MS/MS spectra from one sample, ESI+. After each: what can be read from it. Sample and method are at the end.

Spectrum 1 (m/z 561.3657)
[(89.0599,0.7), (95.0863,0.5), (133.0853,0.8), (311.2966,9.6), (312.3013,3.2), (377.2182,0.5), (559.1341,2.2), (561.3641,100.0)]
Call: Small ions: 133.0853 C6H13O3+, 89.0599 C4H9O2+. Formula: undetermined. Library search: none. RT = 8.7 min

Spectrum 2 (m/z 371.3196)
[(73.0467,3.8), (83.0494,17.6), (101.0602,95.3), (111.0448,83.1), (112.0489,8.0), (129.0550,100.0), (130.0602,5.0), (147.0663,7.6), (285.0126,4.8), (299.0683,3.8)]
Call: Small ions: 147.0663 C7H7N4+, 83.0494 C5H7O+. Formula: undetermined. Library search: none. RT = 9.2 min

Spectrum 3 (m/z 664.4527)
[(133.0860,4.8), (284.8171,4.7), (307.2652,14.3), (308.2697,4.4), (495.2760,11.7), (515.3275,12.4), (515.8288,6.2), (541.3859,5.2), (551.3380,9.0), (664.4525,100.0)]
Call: Small ions: 133.0860 C6H13O3+. Formula: undetermined. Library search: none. RT = 9.6 min

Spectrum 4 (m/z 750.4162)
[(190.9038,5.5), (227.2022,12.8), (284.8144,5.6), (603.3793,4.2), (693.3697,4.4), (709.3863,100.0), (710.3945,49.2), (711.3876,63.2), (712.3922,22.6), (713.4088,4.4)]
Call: Candidate ion formulas, none certain: C50H56NO5+ 0.36. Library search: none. RT = 10.0 min

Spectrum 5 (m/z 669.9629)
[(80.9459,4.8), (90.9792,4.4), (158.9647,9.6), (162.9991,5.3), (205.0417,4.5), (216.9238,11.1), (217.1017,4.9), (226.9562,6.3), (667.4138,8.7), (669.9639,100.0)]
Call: Likely inorganic or metal-containing ion. Confidence 0.65. RT = 11.0 min

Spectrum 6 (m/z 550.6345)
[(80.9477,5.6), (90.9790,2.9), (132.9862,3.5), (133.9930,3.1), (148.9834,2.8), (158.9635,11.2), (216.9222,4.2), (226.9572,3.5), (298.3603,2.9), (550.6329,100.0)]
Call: Likely inorganic or metal-containing ion. Confidence 0.65. RT = 11.4 min

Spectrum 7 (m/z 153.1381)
[(94.0633,3.7), (96.0800,11.2) = C6H10N+ (loss of C3H7N), (98.0827,3.8), (110.0698,3.4), (111.0903,10.3) = C6H11N2+ (loss of C3H6), (125.1065,12.4) = C7H13N2+ (loss of C2H4), (136.0558,2.7), (137.1077,3.4) = C8H13N2+ (loss of CH4), (153.1384,100.0) = C9H17N2+ precursor]
Call: The ion is C9H17N2+. Likely class: Azepanes. This scan alone may not settle the call. Confidence 0.92. RT = 12.1 min

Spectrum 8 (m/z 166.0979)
[(83.0599,12.1) = C4H7N2+ (loss of C4H5NO), (107.0604,9.6) = C6H7N2+ (loss of C2H5NO), (121.0873,7.4), (123.0872,7.3), (124.0865,100.0) = C6H10N3+ (loss of C2H2O), (125.0854,11.4), (136.0872,4.9) = C7H10N3+ (loss of CH2O), (148.0854,13.0) = C8H10N3+ (loss of H2O), (150.1046,7.2), (164.1123,6.1)]
Call: C8H12N3O+; most likely C8H11N3O as [M+H]+. No structure assigned. This scan alone may not settle the call. Confidence 0.90. RT = 12.1 min

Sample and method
Source given for the study: Marine Sediment
Mass spectrometer: impact
Material: marine reef sediment
Extract: 50% methanol
Method: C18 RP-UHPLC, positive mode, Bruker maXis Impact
Study: SEED Sediment Samples Dec 2018
